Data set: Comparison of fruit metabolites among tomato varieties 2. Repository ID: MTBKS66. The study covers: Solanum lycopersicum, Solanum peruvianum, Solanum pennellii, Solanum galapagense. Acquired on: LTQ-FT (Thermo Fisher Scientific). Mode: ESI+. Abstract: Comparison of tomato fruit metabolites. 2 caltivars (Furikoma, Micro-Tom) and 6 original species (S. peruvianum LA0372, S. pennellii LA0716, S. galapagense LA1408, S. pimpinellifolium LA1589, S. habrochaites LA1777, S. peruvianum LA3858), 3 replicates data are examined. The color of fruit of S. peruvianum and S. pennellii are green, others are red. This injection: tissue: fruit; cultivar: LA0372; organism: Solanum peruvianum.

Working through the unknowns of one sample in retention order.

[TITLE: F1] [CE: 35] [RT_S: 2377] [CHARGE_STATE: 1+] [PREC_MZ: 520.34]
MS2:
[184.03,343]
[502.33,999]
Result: Tentative composition C26H51NO7P+. This scan alone may not settle the call.

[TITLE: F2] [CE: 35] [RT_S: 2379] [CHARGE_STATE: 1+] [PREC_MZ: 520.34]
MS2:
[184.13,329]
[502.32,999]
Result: Tentative composition C26H51NO7P+. This scan alone may not settle the call.

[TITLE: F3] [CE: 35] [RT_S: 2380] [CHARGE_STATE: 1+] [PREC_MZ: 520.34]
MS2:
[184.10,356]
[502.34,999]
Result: Tentative composition C26H51NO7P+. This scan alone may not settle the call.

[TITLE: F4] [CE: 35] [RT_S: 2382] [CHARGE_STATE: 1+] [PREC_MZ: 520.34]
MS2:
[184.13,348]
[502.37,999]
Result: Tentative composition C26H51NO7P+. This scan alone may not settle the call.

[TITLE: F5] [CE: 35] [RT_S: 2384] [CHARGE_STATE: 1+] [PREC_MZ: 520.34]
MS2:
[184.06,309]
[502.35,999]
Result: Tentative composition C26H51NO7P+. This scan alone may not settle the call.

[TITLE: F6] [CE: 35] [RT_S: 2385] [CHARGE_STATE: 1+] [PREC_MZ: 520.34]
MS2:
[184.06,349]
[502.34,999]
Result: Tentative composition C26H51NO7P+. This scan alone may not settle the call.

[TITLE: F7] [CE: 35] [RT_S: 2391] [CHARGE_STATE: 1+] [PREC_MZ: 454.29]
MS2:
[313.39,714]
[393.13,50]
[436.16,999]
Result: Tentative composition C21H45NO7P+. This scan alone may not settle the call.

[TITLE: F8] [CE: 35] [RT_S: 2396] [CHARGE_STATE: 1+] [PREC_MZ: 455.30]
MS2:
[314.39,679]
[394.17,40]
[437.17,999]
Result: Tentative composition C21H45NO7P+. What was isolated is the M+1 isotope of that ion.
